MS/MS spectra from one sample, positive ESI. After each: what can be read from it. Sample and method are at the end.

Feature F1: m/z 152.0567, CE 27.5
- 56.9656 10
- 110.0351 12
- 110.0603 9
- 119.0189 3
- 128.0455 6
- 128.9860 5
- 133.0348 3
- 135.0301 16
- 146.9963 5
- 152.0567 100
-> Composition C5H6N5O+; not identified further.

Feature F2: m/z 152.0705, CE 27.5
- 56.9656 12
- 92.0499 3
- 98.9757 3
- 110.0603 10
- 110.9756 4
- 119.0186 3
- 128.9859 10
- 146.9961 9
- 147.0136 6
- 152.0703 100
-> Likely formula C8H9NO2 ([M+H]+, ion C8H10NO2+).

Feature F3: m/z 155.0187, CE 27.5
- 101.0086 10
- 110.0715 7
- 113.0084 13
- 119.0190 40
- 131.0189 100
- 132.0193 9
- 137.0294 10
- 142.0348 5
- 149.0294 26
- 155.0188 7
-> Losses from the precursor: C2H2O to 113.0084. No formula scored well. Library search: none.

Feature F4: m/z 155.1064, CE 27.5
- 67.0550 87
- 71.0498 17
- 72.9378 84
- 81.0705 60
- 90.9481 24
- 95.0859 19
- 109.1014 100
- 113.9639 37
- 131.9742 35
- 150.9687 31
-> Likely formula C9H14O2 ([M+H]+, ion C9H15O2+).
Assigned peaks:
  67.0550: C5H7+ (loss of C4H8O2)
  71.0498: C4H7O+ (loss of C5H8O)
  81.0705: C6H9+ (loss of C3H6O2)
  95.0859: C7H11+ (loss of C2H4O2)
  109.1014: C8H13+ (loss of CH2O2)

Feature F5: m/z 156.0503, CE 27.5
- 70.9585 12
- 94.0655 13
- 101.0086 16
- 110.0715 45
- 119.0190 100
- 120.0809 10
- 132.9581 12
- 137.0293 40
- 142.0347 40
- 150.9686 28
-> Likely magnesium adduct ion: MgC5H10NO3+.

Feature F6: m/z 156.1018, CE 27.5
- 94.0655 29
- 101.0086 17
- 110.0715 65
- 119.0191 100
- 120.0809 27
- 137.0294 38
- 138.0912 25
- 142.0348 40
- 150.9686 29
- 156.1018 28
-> Composition C8H14NO2+; not identified further. Much of the strong signal is not assigned to this ion.

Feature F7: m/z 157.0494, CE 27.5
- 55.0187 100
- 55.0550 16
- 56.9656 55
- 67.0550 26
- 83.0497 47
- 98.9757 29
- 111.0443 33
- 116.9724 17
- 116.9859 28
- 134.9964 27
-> Losses from the precursor: CH2O2 to 111.0443, C2H2O3 to 83.0497. Fragments with one fitting formula: 111.0443 C6H7O2+, 83.0497 C5H7O+. No formula scored well. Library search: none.

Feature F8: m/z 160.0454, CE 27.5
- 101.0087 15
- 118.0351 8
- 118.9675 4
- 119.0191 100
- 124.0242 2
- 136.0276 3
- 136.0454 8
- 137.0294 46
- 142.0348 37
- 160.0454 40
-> Likely magnesium adduct ion: MgC4H10NO4+.

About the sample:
Species named by the depositors: Kadsura longipedunculata
Instrument: Q Exactive
Dataset: Reference metabolome of Kadsura longipedunculata, several tissues, redundant spectra removed
